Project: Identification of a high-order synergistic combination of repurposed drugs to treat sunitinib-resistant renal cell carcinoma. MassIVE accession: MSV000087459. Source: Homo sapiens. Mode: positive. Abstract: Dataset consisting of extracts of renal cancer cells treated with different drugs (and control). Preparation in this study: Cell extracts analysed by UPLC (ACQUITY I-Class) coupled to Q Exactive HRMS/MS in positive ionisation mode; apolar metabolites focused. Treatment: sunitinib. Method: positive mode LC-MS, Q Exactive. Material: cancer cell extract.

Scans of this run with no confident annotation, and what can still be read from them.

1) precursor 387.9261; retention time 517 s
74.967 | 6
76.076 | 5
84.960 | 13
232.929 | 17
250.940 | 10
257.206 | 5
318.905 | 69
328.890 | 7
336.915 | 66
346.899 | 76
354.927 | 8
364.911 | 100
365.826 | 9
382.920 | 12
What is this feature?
Likely inorganic or metal-containing ion.

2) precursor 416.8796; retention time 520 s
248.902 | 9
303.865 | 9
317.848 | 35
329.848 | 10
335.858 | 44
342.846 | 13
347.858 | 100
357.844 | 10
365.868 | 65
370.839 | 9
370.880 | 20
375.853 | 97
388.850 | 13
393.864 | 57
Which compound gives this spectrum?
Likely inorganic or metal-containing ion.

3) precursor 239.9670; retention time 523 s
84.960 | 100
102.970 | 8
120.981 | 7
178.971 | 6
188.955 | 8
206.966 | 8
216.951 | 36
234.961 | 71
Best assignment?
Likely inorganic or metal-containing ion.

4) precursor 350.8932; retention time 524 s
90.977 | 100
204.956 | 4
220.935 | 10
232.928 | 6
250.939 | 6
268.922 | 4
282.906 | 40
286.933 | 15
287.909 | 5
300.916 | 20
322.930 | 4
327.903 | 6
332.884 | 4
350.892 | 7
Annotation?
Likely inorganic or metal-containing ion.

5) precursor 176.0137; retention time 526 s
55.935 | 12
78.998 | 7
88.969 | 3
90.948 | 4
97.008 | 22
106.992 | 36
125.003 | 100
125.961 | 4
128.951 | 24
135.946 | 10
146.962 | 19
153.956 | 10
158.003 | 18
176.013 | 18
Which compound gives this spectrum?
Candidate ion formulas, none certain: C4H6N3O3S+, score 0.26. Mass differences fit H2O to 158.003.

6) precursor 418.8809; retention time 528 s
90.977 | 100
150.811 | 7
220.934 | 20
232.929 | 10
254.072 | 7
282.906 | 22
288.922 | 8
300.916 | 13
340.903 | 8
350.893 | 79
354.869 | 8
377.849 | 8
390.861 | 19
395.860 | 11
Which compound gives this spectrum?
Likely inorganic or metal-containing ion.

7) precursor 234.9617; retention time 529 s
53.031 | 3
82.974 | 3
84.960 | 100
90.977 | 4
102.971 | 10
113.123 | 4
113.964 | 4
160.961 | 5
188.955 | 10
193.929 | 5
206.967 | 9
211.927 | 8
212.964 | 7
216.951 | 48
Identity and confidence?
Likely inorganic or metal-containing ion.

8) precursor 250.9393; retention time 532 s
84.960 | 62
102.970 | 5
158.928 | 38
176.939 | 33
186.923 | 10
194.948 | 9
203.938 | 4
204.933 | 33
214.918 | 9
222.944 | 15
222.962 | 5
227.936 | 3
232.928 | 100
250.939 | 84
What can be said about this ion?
Likely inorganic or metal-containing ion.

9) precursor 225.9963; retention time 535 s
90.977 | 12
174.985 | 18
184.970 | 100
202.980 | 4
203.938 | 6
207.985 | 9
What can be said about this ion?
Likely inorganic or metal-containing ion.

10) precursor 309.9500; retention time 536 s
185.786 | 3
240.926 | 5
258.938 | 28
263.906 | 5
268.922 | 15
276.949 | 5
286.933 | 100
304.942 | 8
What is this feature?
Likely inorganic or metal-containing ion.

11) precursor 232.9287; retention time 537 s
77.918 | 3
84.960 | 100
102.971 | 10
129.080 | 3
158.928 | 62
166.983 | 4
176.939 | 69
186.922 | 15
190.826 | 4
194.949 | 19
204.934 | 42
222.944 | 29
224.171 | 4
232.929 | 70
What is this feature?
Likely inorganic or metal-containing ion.

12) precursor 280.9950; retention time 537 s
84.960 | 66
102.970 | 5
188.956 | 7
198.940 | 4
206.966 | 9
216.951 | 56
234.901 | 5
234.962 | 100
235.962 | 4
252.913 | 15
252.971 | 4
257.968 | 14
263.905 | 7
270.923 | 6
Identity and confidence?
Likely inorganic or metal-containing ion.

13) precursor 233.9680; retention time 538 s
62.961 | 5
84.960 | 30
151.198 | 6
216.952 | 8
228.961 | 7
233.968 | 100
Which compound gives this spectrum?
Likely inorganic or metal-containing ion.

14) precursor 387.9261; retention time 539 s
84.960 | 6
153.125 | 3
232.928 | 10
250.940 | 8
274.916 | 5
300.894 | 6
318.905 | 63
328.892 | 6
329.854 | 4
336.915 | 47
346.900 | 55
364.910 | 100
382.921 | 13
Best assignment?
Likely inorganic or metal-containing ion.
